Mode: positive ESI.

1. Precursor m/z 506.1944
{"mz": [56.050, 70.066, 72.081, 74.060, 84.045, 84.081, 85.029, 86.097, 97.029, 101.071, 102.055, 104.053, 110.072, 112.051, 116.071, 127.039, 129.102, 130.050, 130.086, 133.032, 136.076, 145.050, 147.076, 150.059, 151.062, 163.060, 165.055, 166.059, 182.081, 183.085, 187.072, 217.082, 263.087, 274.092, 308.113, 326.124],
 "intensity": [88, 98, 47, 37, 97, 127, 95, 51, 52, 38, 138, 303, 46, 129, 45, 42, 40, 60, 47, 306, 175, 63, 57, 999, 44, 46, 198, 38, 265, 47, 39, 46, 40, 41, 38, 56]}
Small ions: 102.055 C4H8NO2+, 85.029 C4H5O2+, 84.081 C5H10N+, 84.045 C4H6NO+, 70.066 C4H8N+. No confident formula. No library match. Observed at 21 s.

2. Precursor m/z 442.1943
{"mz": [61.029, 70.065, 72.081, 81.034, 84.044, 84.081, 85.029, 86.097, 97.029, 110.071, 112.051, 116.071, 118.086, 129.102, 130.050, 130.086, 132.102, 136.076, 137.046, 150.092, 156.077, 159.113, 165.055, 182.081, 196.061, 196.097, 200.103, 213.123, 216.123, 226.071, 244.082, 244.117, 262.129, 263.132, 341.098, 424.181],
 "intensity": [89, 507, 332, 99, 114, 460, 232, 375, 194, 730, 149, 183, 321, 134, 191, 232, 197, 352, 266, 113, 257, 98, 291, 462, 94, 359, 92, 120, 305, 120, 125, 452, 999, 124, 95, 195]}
Ion formula probably C17H32NO12+. A better scan would help confirm this. (p = 0.70). Observed at 22 s.

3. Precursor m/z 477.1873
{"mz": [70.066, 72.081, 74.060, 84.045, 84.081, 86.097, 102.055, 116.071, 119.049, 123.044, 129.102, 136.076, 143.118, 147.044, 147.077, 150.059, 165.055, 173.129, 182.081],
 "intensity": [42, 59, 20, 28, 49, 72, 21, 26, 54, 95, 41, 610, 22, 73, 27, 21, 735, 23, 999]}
Small ions: 86.097 C5H12N+, 72.081 C4H10N+. Tentative formulas, best first: C23H29N2O9+, score 0.14. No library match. Observed at 23 s.

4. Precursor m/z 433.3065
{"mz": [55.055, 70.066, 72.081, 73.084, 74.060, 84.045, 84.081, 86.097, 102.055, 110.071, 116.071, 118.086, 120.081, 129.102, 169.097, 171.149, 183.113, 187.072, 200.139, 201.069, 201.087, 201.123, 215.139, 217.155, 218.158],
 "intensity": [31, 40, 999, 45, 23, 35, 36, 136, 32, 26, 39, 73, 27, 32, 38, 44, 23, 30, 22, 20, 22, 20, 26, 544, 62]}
Possibly a dimer of the ion at 217.155. Tentative formulas, best first: C25H41N2O4+, score 0.51. The first would be C25H40N2O4 as [M+H]+. Under C25H41N2O4+: fragments: 217.155 C10H21N2O3+, 72.081 C4H10N+. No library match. Observed at 31 s.

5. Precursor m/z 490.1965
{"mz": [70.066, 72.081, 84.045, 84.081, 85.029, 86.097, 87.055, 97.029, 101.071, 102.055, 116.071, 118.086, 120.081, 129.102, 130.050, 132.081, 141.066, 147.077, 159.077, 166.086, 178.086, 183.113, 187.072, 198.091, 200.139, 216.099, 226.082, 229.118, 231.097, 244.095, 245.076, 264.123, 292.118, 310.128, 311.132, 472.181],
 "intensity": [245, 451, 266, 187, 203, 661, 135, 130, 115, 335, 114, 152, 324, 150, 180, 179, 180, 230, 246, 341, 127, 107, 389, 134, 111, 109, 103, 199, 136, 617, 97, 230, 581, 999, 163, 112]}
Small ions: 159.077 C6H11N2O3+, 102.055 C4H8NO2+, 86.097 C5H12N+, 84.045 C4H6NO+, 72.081 C4H10N+. Possible markers: 86.097 (leucine or isoleucine immonium), 84.045 (glutamate or glutamine fragment). No confident formula. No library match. Observed at 35 s.

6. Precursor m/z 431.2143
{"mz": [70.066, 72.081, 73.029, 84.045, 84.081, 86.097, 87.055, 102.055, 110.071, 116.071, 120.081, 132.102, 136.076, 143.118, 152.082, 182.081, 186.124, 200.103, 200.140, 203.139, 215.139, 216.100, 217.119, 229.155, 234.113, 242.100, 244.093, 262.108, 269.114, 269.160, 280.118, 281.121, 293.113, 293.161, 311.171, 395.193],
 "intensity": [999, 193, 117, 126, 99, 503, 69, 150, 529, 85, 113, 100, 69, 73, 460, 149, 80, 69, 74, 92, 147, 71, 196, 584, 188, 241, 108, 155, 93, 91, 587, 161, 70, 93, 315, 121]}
Precursor loses 2 H2O to 395.193. Ion formula probably C18H31N4O8+. A better scan would help confirm this. (p = 0.71). Observed at 39 s.

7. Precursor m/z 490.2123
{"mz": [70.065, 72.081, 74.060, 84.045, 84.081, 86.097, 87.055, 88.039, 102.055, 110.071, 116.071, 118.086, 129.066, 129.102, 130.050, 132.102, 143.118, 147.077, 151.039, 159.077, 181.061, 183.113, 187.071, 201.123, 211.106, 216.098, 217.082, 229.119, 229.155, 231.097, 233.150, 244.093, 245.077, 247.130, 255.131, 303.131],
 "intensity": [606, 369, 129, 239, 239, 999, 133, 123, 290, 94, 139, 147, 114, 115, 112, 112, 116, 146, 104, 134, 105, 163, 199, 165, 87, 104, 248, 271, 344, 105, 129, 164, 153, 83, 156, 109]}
Assigned ions: 229.155 C11H21N2O3+, 229.119 C10H17N2O4+, 102.055 C4H8NO2+, 86.097 C5H12N+, 72.081 C4H10N+, 70.065 C4H8N+. Ion formula probably C19H32N5O10+. (p = 0.68). Observed at 41 s.

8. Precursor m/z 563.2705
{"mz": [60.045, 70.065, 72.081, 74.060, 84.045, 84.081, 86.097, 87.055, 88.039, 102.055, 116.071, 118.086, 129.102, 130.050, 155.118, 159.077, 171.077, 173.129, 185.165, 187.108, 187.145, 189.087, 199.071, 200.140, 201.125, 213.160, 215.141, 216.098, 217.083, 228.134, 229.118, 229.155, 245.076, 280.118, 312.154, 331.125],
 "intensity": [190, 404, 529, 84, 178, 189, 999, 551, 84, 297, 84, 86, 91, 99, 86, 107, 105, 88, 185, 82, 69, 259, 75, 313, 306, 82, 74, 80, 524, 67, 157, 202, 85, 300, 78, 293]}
Small ions: 102.055 C4H8NO2+, 87.055 C3H7N2O+, 86.097 C5H12N+, 72.081 C4H10N+, 70.065 C4H8N+. Possible markers: 86.097 (leucine or isoleucine immonium), 70.065 (proline immonium). No confident formula. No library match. Observed at 52 s.

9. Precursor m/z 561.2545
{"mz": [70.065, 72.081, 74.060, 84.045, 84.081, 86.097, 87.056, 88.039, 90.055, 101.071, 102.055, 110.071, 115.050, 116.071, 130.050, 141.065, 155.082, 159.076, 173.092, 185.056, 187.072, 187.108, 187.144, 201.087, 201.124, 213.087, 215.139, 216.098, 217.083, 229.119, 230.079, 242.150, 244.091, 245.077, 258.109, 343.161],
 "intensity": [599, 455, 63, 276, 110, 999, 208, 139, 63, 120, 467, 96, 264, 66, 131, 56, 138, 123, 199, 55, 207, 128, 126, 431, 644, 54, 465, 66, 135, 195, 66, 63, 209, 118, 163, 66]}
Small ions: 102.055 C4H8NO2+, 86.097 C5H12N+, 84.045 C4H6NO+, 72.081 C4H10N+, 70.065 C4H8N+. Possible markers: 86.097 (leucine or isoleucine immonium), 84.045 (glutamate or glutamine fragment), 70.065 (proline immonium). No confident formula. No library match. Observed at 77 s.

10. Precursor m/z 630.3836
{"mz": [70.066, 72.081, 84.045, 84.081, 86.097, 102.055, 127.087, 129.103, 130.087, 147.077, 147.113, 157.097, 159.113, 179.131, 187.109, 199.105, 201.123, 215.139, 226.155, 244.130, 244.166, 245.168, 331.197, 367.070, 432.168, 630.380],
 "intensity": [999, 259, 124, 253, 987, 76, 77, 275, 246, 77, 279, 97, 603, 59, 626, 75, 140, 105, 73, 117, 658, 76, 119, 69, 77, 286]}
Peaks explained: 244.166 C11H22N3O3+, 86.097 C5H12N+, 70.066 C4H8N+. Ion C28H52N7O9+, likely [M+H]+ of C28H51N7O9; structure open. (p = 0.85). Observed at 78 s.

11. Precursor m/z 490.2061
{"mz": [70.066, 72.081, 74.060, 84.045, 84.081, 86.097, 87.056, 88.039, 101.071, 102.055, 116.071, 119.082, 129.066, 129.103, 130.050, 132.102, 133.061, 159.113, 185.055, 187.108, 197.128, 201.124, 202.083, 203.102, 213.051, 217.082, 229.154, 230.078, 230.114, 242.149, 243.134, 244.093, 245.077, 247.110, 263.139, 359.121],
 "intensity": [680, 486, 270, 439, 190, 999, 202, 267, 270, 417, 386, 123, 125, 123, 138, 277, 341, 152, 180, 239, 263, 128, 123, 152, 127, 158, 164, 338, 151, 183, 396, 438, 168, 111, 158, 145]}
Small ions: 102.055 C4H8NO2+, 86.097 C5H12N+, 84.045 C4H6NO+, 72.081 C4H10N+, 70.066 C4H8N+. Possible markers: 86.097 (leucine or isoleucine immonium), 84.045 (glutamate or glutamine fragment), 70.066 (proline immonium). No confident formula. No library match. Observed at 80 s.

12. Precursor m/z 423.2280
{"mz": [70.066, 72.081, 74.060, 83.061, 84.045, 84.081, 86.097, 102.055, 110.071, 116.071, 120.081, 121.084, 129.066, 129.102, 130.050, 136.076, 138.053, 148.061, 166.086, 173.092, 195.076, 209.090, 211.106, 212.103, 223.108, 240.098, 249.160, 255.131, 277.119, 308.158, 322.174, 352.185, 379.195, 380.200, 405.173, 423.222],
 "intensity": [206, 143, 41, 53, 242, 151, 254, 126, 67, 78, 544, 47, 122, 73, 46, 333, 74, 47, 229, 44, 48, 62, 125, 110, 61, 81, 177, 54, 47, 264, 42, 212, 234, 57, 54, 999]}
Small ions: 86.097 C5H12N+, 84.081 C5H10N+, 84.045 C4H6NO+, 72.081 C4H10N+, 70.066 C4H8N+. Possible markers: 86.097 (leucine or isoleucine immonium), 84.081 (lysine or pipecolate immonium), 84.045 (glutamate or glutamine fragment). No confident formula. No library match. Observed at 89 s.

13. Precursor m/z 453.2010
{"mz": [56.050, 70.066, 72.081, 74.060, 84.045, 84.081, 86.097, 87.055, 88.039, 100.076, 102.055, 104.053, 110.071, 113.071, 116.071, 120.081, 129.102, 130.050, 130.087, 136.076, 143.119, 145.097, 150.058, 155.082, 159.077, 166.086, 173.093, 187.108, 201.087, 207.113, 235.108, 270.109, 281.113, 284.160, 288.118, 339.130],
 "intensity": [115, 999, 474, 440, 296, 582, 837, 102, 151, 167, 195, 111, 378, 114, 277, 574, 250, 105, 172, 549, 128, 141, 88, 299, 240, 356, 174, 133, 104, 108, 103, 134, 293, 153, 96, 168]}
Small ions: 86.097 C5H12N+, 84.081 C5H10N+, 74.060 C3H8NO+, 72.081 C4H10N+, 70.066 C4H8N+. Possible markers: 86.097 (leucine or isoleucine immonium), 84.081 (lysine or pipecolate immonium), 70.066 (proline immonium). No confident formula. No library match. Observed at 99 s.

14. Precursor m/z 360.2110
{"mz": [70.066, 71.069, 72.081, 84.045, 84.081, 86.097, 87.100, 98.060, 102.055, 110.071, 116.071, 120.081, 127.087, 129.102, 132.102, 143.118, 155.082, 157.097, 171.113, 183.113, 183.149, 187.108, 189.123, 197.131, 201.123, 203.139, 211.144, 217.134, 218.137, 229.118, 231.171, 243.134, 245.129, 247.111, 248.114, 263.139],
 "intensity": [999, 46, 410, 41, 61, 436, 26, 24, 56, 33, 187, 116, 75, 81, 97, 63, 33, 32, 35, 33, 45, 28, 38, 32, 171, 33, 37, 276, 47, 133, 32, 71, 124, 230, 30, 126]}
Small ions: 116.071 C5H10NO2+, 86.097 C5H12N+, 84.081 C5H10N+, 72.081 C4H10N+, 70.066 C4H8N+. Possible markers: 86.097 (leucine or isoleucine immonium), 70.066 (proline immonium). No confident formula. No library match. Observed at 122 s.

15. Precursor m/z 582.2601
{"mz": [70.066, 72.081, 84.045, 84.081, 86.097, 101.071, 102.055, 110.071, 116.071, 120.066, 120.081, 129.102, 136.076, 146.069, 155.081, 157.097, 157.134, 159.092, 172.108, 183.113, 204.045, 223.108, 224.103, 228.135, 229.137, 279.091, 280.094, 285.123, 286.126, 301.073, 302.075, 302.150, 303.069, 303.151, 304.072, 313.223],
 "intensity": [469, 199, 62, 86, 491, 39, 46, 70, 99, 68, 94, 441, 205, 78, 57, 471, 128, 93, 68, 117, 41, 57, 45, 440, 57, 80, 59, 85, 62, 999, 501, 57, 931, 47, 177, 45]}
Small ions: 159.092 C10H11N2+, 116.071 C5H10NO2+, 86.097 C5H12N+, 72.081 C4H10N+, 70.066 C4H8N+. Possible markers: 86.097 (leucine or isoleucine immonium), 70.066 (proline immonium). No confident formula. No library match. Observed at 124 s.

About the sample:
Organism or sample type: Mus musculus
Mass spectrometer: Q Exactive
Study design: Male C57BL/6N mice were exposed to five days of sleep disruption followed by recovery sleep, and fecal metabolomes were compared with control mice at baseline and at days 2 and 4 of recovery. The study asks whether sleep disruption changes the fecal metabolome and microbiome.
Method: C18 UHPLC, Q Exactive, positive mode
Strain: C57BL/6N
Material: feces
Data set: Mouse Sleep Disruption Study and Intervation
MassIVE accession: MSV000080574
